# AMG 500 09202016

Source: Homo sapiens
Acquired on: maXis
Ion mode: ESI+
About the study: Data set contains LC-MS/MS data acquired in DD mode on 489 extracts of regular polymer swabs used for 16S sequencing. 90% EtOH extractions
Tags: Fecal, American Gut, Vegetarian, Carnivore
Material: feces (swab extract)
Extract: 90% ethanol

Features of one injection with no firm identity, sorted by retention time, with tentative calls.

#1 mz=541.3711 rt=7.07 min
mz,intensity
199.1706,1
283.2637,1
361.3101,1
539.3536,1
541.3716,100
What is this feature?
The ion is C28H54NaO8+. A better scan would help confirm this.

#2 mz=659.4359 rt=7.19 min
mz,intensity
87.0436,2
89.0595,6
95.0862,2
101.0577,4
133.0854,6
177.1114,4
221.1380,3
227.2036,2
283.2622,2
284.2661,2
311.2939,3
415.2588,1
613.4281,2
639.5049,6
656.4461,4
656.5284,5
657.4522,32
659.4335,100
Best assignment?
Low-mass fragments fit 95.0862 C7H11+, 89.0595 C4H9O2+, 87.0436 C4H7O2+. Commonly read as 89.0595 (polyethylene glycol unit), though other structures fit.

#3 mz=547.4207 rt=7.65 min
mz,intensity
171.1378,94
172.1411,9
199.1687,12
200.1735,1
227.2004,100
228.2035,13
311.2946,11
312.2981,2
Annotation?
Fragments: 227.2004 C14H27O2+, 171.1378 C10H19O2+. [M+H]+ of C30H58O8; a weak lead is CCCCCCCCCCCC(=O)OCCOCCOCCOCCOCCOC(=O)CCCCCCC or something close to it.
Candidates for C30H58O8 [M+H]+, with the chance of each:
CCCCCCCCCCCC(=O)OCCOCCOCCOCCOCCOC(=O)CCCCCCC 70%
CCCCCCCCCCCC(=O)OCCOCCOCCOCCOCCOC(=O)C(CC)CCCC 8%
not listed 22%

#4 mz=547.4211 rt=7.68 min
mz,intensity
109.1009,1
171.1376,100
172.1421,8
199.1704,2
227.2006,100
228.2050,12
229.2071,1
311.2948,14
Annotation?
Peaks explained: 311.2948 C20H39O2+, 227.2006 C14H27O2+, 171.1376 C10H19O2+. [M+H]+ of C30H58O8; a weak lead is CCCCCCCCCCCC(=O)OCCOCCOCCOCCOCCOC(=O)CCCCCCC or something close to it.
Candidates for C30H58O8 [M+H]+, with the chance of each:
CCCCCCCCCCCC(=O)OCCOCCOCCOCCOCCOC(=O)CCCCCCC 70%
CCCCCCCCCCCC(=O)OCCOCCOCCOCCOCCOC(=O)C(CC)CCCC 8%
not listed 22%

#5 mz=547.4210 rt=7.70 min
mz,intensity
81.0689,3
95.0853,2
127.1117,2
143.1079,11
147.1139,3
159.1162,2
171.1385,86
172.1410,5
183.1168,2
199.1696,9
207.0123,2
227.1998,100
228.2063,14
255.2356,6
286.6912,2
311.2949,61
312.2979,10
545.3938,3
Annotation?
[M+H]+ of C30H58O8; a weak lead is CCCCCCCCCCCC(=O)OCCOCCOCCOCCOCCOC(=O)CCCCCCC or something close to it.
Candidates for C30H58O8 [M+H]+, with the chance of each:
CCCCCCCCCCCC(=O)OCCOCCOCCOCCOCCOC(=O)CCCCCCC 66%
CCCCCCCCCCCC(=O)OCCOCCOCCOCCOCCOC(=O)C(CC)CCCC 8%
not listed 26%

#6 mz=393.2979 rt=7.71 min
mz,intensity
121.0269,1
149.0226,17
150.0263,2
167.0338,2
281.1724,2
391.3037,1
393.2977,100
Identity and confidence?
Ion C22H42NaO4+, likely [M+Na]+ of C22H42O4; structure open.

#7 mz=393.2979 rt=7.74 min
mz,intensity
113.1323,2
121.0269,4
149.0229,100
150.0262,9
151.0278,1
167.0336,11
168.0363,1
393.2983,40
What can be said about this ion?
Ion C22H42NaO4+, likely [M+Na]+ of C22H42O4; structure open.

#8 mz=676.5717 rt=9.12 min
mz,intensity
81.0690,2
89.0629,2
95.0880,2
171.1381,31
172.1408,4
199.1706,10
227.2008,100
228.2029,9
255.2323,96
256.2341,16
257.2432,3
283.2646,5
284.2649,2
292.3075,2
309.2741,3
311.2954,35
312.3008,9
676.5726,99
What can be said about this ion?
[M+NH4]+ of C38H74O8; a weak lead is CCCCCCCCCCCCCCCC(=O)OCCOCCOCCOCCOCCOC(=O)CCCCCCCCCCC or something close to it. A better scan would help confirm this.
Candidates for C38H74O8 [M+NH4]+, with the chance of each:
CCCCCCCCCCCCCCCC(=O)OCCOCCOCCOCCOCCOC(=O)CCCCCCCCCCC 56%
not listed 44%

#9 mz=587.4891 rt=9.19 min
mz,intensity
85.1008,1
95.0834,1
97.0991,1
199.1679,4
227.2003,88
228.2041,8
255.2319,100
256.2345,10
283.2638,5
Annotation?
Ion formula probably C34H67O7+.

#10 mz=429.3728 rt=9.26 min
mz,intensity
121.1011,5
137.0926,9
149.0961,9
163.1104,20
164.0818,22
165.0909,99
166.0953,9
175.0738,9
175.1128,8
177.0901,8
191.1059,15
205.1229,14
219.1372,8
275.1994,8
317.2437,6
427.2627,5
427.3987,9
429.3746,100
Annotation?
Low-mass fragments fit 149.0961 C10H13O+, 121.1011 C9H13+. Candidate ion formulas, none certain: C29H49O2+ (score 0.68, explains 63%).

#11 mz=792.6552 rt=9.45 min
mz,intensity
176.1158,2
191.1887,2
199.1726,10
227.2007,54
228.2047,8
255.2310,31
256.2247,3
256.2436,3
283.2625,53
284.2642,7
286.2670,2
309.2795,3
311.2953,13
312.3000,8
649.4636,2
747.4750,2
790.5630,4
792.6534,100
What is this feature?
Ion formula probably C44H90NO10+.
Candidates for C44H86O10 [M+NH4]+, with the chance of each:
CCCCCCCCCCCCCCCCCC(=O)OCCOCCOCCOCCOCCOCCOCCOC(=O)CCCCCCCCCCC 44%
not listed 56%

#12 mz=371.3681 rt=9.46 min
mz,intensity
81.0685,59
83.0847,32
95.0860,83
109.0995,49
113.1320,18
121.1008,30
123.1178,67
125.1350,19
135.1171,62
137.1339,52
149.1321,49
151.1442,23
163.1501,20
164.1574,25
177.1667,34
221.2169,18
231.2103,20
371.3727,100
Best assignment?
Low-mass fragments fit 149.1321 C11H17+, 135.1171 C10H15+, 121.1008 C9H13+, 95.0860 C7H11+, 83.0847 C6H11+.

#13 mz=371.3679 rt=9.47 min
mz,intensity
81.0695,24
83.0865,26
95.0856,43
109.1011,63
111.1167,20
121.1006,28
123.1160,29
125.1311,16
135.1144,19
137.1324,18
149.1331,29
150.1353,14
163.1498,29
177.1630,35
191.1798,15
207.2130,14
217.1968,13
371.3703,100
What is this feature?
Candidate ion formulas, none certain: C27H47+ (score 0.65, explains 63%). Under C27H47+: assigned ions: 177.1630 C13H21+, 109.1011 C8H13+, 95.0856 C7H11+.

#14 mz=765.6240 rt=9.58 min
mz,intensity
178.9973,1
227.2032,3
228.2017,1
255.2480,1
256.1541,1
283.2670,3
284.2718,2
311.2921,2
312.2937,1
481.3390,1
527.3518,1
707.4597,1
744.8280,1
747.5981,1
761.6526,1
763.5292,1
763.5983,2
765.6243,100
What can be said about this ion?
Ion formula probably C46H85O8+. A better scan would help confirm this.

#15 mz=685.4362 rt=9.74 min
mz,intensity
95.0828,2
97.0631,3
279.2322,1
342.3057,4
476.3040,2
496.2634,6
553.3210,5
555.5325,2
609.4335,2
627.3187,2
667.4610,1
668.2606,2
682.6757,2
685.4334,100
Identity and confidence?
The ion is C42H63NaO4P+. Another ion of the same compound would help confirm this.

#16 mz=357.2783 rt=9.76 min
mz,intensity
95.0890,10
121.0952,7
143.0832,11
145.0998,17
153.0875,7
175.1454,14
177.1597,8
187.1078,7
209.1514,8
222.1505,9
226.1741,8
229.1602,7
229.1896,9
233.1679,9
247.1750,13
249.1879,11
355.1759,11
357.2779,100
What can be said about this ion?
Ion formula probably C24H37O2+. A better scan would help confirm this.

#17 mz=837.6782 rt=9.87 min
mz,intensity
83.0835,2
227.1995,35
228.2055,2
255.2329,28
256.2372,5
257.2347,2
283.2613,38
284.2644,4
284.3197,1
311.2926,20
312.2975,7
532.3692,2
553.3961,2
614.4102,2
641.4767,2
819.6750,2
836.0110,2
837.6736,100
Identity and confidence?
Ion formula probably C48H94NaO9+. Another ion of the same compound would help confirm this.

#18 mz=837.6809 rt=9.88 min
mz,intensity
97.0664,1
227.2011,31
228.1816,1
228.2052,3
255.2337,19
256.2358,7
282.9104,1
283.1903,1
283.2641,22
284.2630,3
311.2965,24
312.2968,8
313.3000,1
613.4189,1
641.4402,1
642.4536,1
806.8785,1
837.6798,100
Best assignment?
Ion formula probably C48H94NaO9+. Another ion of the same compound would help confirm this.

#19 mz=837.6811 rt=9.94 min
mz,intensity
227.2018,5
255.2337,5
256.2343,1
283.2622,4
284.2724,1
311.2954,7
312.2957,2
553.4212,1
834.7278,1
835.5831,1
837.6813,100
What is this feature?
Ion formula probably C48H94NaO9+. Another ion of the same compound would help confirm this.

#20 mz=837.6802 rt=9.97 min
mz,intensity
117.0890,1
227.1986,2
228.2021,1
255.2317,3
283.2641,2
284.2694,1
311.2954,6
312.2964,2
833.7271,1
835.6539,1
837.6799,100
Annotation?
Ion formula probably C48H94NaO9+. Another ion of the same compound would help confirm this.

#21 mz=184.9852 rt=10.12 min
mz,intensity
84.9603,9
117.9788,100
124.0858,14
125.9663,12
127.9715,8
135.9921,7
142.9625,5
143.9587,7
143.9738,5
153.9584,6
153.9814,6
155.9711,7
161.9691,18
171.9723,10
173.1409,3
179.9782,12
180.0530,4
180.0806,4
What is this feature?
Likely inorganic or metal-containing ion. A better scan would help confirm this.

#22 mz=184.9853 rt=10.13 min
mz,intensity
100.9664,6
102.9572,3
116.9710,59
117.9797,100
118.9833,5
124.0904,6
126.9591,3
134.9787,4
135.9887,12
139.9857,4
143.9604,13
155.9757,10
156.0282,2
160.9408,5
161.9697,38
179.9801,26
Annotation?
Likely inorganic or metal-containing ion.

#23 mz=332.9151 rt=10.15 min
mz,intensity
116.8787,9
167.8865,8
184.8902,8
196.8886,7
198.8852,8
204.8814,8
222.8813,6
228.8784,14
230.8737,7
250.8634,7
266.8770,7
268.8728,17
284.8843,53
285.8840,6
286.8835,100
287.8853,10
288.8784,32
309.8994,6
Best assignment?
Likely inorganic or metal-containing ion.

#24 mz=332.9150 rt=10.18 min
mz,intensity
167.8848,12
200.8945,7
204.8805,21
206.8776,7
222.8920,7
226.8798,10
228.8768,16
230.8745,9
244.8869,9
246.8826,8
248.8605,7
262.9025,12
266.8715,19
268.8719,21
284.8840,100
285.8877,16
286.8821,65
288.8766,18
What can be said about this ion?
Likely inorganic or metal-containing ion.

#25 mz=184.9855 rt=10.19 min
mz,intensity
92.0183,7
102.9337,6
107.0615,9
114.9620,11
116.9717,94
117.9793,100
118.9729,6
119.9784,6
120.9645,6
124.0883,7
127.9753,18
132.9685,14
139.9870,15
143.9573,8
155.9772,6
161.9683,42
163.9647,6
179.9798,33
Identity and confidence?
Likely inorganic or metal-containing ion.
